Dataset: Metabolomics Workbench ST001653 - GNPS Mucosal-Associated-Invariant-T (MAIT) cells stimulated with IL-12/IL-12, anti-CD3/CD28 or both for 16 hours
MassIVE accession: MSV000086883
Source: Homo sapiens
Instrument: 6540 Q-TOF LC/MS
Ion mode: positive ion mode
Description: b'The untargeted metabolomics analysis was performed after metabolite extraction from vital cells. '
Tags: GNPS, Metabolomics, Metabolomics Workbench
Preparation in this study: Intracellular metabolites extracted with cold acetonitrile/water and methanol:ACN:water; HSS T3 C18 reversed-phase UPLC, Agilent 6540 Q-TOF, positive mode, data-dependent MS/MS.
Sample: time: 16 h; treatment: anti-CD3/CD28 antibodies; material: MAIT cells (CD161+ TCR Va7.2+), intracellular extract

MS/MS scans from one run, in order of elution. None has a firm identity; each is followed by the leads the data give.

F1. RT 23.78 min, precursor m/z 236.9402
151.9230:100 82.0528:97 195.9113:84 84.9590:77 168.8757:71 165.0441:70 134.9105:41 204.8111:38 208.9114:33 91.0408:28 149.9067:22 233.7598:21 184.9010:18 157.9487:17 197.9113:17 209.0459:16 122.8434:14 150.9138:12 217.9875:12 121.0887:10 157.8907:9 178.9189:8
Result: Reads as inorganic or metal-containing ion. Estimated probability 0.65.

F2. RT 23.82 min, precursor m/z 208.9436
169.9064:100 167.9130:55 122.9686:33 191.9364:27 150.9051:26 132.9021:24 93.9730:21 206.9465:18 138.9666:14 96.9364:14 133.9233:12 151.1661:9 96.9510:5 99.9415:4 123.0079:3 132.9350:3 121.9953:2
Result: Reads as inorganic or metal-containing ion. Estimated probability 0.65.

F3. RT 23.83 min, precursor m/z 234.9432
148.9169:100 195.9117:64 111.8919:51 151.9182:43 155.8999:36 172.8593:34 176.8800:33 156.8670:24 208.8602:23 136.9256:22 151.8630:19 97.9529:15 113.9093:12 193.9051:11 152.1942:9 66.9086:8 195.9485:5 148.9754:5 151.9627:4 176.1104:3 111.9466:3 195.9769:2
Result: Reads as inorganic or metal-containing ion. Estimated probability 0.65.

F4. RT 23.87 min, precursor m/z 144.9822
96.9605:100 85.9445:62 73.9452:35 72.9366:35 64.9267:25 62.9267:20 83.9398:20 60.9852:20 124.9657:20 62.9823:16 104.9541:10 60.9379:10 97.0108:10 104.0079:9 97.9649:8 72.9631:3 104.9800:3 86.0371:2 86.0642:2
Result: Reads as inorganic or metal-containing ion. Estimated probability 0.80.

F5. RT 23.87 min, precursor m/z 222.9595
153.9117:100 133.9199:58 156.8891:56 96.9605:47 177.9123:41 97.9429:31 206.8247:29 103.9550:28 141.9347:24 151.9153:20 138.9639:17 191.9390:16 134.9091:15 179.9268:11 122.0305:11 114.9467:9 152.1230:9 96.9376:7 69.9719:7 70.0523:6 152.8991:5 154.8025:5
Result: Reads as inorganic or metal-containing ion. Estimated probability 0.65.

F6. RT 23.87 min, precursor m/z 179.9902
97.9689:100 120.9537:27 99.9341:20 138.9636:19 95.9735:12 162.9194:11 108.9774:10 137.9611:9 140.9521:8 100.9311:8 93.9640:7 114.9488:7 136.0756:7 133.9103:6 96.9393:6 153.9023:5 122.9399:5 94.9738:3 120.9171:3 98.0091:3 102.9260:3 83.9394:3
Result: Reads as inorganic or metal-containing ion. Estimated probability 0.80.

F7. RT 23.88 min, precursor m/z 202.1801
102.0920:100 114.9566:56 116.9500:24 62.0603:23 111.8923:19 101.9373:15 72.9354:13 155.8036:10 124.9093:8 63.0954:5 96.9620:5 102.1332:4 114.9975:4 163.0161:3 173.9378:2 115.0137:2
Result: Tentatively 4-Hydroxy-1-(2-hydroxyethyl)-2,2,6,6-tetramethylpiperidine, CC1(C)CC(O)CC(C)(C)N1CCO (C11H23NO2, [M+H]+). Much of the strong signal is not assigned to this ion.

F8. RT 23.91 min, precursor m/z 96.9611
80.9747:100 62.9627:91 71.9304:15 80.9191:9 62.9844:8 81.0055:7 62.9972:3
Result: Reads as inorganic or metal-containing ion. This scan alone may not settle the call. Estimated probability 0.78.

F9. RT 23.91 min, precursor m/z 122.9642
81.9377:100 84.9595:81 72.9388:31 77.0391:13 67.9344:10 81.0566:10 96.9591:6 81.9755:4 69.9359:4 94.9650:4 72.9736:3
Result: Reads as inorganic or metal-containing ion. Estimated probability 0.80.

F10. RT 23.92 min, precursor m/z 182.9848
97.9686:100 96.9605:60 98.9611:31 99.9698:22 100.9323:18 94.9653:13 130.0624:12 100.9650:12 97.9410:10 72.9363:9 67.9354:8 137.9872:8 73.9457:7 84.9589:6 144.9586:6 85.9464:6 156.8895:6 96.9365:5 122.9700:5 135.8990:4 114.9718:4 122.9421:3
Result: Reads as inorganic or metal-containing ion. Estimated probability 0.80.

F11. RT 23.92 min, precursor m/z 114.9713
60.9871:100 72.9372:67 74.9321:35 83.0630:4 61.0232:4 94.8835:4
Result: Reads as inorganic or metal-containing ion. Estimated probability 0.80.

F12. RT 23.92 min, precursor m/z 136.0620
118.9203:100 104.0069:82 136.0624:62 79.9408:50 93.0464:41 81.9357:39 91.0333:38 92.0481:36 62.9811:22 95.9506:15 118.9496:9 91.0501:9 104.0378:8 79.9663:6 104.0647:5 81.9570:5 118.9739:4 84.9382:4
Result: Best ion formula, uncertain: C5H6N5+. This scan alone may not settle the call. Much of the strong signal is not assigned to this ion.

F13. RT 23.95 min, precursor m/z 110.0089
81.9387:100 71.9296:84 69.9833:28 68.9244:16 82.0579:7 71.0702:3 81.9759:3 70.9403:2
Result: Reads as inorganic or metal-containing ion. This scan alone may not settle the call. Estimated probability 0.77.

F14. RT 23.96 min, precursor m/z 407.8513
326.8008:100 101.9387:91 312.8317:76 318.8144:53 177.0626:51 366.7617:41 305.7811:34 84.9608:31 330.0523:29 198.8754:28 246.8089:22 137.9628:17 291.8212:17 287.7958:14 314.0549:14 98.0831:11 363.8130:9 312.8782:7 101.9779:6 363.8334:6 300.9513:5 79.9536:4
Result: Reads as inorganic or metal-containing ion. Estimated probability 0.65.
